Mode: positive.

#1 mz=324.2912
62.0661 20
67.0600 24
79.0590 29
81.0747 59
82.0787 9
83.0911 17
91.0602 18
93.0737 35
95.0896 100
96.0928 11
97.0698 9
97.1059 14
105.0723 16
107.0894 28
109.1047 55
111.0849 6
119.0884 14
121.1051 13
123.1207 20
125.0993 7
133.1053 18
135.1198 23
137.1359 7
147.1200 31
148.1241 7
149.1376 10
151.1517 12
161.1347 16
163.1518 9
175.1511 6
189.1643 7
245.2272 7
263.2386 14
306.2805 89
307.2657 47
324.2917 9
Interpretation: The ion is C20H38NO2+. A better scan would help confirm this. Much of the strong signal is not assigned to this ion. Elutes at 7.3 min.

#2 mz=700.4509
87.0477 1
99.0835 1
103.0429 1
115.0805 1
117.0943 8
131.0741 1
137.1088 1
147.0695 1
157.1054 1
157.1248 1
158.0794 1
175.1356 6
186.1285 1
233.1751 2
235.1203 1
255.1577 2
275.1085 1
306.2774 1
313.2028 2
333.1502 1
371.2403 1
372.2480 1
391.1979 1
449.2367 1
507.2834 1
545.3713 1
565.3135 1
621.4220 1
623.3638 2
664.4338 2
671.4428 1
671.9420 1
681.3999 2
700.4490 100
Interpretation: Mass differences fit 2 H2O to 664.4338. Formula: undetermined. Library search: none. Elutes at 7.9 min.

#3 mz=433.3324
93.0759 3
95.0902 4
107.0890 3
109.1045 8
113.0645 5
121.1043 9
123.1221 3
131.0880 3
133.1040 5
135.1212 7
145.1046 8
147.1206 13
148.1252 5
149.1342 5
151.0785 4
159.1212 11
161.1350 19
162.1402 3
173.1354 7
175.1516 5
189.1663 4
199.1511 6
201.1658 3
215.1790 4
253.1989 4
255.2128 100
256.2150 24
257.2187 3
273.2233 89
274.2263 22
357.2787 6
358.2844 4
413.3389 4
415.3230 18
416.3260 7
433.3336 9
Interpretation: Best ion formula, uncertain: C27H45O4+. A better scan would help confirm this. Confidence 0.89. Elutes at 7.1 min.
Candidates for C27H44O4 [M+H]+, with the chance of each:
- CC1COC(C2(O)OC3CC4C5CCC6CC(O)CCC6(C)C5CCC4(C)C3C2C)C1 (0.17)
- CC1COC2(OC3CC4C5CCC6CC(O)CCC6(C)C5CCC4(C)C3C2C)C(O)C1 (0.04)
- Barbourgenin, CC1C2C(CC3C4CCC5CC(O)CCC5(C)C4CCC32C)OC12CCC(CO)CO2 (0.04)
- not listed (0.75)
Peak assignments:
- m/z 433.3336 C27H45O4+ (precursor)
- m/z 415.3230 C27H43O3+ (loss of H2O)
- m/z 273.2233 C19H29O+ (loss of C8H16O3)
- m/z 255.2128 C19H27+ (loss of C8H18O4)
- m/z 199.1511 C15H19+
- m/z 173.1354 C13H17+
- m/z 161.1350 C12H17+
- m/z 149.1342 C11H17+

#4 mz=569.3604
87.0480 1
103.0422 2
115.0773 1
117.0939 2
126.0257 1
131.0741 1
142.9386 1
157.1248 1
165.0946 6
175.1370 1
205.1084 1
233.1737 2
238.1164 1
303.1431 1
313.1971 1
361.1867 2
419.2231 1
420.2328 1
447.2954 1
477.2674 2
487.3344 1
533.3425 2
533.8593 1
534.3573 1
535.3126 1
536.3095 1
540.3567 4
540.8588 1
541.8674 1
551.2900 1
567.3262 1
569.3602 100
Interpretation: Mass differences fit 2 H2O to 533.3425. Formula: undetermined. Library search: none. Elutes at 7.3 min.

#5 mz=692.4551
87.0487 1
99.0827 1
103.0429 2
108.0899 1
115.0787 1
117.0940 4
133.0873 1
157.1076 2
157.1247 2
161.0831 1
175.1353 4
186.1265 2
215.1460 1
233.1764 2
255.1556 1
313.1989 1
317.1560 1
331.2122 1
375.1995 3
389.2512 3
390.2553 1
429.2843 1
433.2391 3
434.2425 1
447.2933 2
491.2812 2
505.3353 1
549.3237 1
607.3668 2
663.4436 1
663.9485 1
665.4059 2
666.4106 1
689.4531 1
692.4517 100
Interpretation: Formula: undetermined. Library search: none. Elutes at 8.4 min.

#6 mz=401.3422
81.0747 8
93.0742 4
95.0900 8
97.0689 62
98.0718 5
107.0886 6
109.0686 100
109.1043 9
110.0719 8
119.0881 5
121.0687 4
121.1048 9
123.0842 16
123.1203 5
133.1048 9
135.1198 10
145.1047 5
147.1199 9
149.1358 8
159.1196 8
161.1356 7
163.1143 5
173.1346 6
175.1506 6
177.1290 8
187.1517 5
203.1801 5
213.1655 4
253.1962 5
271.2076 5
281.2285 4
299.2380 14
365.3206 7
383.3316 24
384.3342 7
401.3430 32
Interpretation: C27H45O2+; most likely C27H44O2 as [M+H]+. No structure assigned. Much of the strong signal is not assigned to this ion. Elutes at 8.2 min.

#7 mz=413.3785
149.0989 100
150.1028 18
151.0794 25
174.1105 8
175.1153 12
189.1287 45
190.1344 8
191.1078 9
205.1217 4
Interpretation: Best ion formula, uncertain: C29H49O+. A better scan would help confirm this. Much of the strong signal is not assigned to this ion. Elutes at 8.1 min.

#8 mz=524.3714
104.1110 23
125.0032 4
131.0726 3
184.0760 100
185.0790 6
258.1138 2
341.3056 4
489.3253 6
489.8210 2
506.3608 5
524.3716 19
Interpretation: The ion is C26H55NO7P+. Likely class: Glycerophospholipids. A better scan would help confirm this. Confidence 0.98. Elutes at 7.3 min.
Peak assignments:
- m/z 524.3716 C26H55NO7P+ (precursor)
- m/z 341.3056 C21H41O3+ (loss of C5H14NO4P)

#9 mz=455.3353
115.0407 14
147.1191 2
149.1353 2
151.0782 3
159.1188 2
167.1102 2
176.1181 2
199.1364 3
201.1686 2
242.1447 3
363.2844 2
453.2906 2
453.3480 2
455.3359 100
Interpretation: C24H48NaO6+; most likely C24H48O6 as [M+Na]+. No structure assigned. A better scan would help confirm this. Confidence 0.82. Elutes at 7.3 min.
Peak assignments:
- m/z 455.3359 C24H48NaO6+ (precursor)
- m/z 199.1364 C11H19O3+
- m/z 159.1188 C12H15+
- m/z 147.1191 C11H15+
- m/z 115.0407 C5H7O3+

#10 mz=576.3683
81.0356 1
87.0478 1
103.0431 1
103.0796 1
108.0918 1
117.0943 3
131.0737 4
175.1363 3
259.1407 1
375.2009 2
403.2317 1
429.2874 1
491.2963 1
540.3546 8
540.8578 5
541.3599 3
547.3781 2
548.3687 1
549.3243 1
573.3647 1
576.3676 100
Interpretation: Mass differences fit 2 H2O to 540.3546. Formula: undetermined. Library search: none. Elutes at 7.5 min.

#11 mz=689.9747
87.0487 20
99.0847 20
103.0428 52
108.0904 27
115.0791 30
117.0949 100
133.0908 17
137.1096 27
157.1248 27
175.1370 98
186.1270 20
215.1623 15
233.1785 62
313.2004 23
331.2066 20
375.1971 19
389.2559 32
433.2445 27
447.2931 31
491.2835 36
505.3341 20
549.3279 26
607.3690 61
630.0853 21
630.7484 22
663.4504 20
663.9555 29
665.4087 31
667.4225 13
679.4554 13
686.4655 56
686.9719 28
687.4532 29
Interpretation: Formula: undetermined. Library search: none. Elutes at 8.4 min.

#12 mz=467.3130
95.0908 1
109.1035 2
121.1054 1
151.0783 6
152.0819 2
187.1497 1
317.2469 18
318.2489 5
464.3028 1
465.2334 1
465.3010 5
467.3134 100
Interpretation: Best ion formula, uncertain: C28H44NaO4+. A better scan would help confirm this. Confidence 0.79. Elutes at 7.2 min.
Peak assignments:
- m/z 467.3134 C28H44NaO4+ (precursor)
- m/z 317.2469 C19H34NaO2+ (loss of C9H10O2)
- m/z 187.1497 C14H19+
- m/z 109.1035 C8H13+

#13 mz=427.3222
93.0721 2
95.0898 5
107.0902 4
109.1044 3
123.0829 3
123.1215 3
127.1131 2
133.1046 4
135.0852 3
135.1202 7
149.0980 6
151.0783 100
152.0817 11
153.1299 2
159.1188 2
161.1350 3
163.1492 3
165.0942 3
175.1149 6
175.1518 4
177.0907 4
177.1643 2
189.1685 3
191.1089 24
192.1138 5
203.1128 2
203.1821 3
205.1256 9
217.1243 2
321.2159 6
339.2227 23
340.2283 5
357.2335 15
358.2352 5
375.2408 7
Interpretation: Best ion formula, uncertain: C28H43O3+. Much of the strong signal is not assigned to this ion. Elutes at 7.2 min.

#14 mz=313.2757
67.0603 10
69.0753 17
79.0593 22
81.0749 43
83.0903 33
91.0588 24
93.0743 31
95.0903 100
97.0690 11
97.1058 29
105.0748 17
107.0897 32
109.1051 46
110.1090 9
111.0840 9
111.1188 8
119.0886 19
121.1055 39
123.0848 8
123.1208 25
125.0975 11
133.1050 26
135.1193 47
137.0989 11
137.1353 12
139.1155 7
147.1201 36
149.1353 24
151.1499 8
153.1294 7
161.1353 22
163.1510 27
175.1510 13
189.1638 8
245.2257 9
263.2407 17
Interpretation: Best ion formula, uncertain: C19H37O3+. A better scan would help confirm this. Much of the strong signal is not assigned to this ion. Elutes at 7.7 min.

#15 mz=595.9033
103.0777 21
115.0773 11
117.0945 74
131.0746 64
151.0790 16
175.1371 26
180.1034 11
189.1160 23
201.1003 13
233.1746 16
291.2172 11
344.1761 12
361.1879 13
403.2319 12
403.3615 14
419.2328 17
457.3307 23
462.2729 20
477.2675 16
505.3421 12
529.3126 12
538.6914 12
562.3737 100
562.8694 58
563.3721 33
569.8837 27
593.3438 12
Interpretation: Formula: undetermined. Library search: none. Elutes at 7.5 min.

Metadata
Species: Mus musculus
MS platform: impact
Study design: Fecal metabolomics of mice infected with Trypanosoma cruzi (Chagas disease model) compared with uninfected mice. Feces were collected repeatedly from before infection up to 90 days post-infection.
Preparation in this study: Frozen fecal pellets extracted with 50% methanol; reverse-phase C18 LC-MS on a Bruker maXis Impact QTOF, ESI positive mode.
Material: feces
Method: LC-MS C18 positive ESI, maXis Impact
Treatment: uninfected control
Extract: 50% methanol
Health: healthy
Latitude and longitude as deposited: 32.84 N, 117.26 W
Infection phase: post
Time: day 90 post-infection
